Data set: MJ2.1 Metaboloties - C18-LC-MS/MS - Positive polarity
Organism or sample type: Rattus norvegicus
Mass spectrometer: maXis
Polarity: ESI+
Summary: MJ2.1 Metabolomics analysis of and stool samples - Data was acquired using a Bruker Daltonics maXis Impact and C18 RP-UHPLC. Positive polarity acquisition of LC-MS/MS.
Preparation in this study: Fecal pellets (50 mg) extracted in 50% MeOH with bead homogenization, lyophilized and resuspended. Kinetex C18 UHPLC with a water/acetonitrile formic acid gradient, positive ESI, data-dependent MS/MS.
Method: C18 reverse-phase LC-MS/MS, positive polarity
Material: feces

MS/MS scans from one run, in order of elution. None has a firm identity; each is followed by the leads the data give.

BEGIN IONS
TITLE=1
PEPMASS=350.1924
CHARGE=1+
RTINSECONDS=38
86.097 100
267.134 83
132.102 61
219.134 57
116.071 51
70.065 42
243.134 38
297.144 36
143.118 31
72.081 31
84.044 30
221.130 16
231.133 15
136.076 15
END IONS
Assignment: Tentative composition C14H28N3O7+. This ion alone may not settle the call. Estimated probability 0.81.
Peak formulas, by exact mass: 70.065 = C4H8N+; 72.081 = C4H10N+; 84.044 = C4H6NO+; 86.097 = C5H12N+; 116.071 = C5H10NO2+; 132.102 = C6H14NO2+; 136.076 = C8H10NO+; 143.118 = C7H15N2O+; 219.134 = C9H19N2O4+; 231.133 = C10H19N2O4+; 243.134 = C11H19N2O4+; 267.134 = C13H19N2O4+ loss of CH9NO3; 297.144 = C14H21N2O5+ loss of 2 H2O + NH3

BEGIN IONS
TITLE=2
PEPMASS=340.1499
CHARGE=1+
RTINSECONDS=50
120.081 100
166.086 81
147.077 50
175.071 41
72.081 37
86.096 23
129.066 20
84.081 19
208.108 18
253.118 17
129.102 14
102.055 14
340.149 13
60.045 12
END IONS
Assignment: Tentatively Ser-Ser-Phe, NC(CO)C(=O)NC(CO)C(=O)NC(Cc1ccccc1)C(=O)O or a related isomer (C15H21N3O6, [M+H]+). Likely class: Polypeptides. Estimated probability 0.58.
Peak formulas, by exact mass: 60.045 = C2H6NO+; 72.081 = C4H10N+; 84.081 = C5H10N+; 86.096 = C5H12N+; 102.055 = C4H8NO2+; 120.081 = C8H10N+; 129.066 = C5H9N2O2+; 129.102 = C6H13N2O+; 147.077 = C5H11N2O3+; 166.086 = C9H12NO2+; 175.071 = C6H11N2O4+; 208.108 = C10H14N3O2+; 253.118 = C12H17N2O4+ loss of C3H5NO2; 340.149 = C15H22N3O6+ precursor
Chance of each structure for C15H21N3O6 [M+H]+: Ser-Ser-Phe, NC(CO)C(=O)NC(CO)C(=O)NC(Cc1ccccc1)C(=O)O, p=58%; something else, p=42%

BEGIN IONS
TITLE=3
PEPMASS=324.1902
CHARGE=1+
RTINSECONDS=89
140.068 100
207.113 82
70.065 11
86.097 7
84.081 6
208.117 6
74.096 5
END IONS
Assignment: Low-mass fragments fit 86.097 C5H12N+, 84.081 C5H10N+, 70.065 C4H8N+. Formula: undetermined. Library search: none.
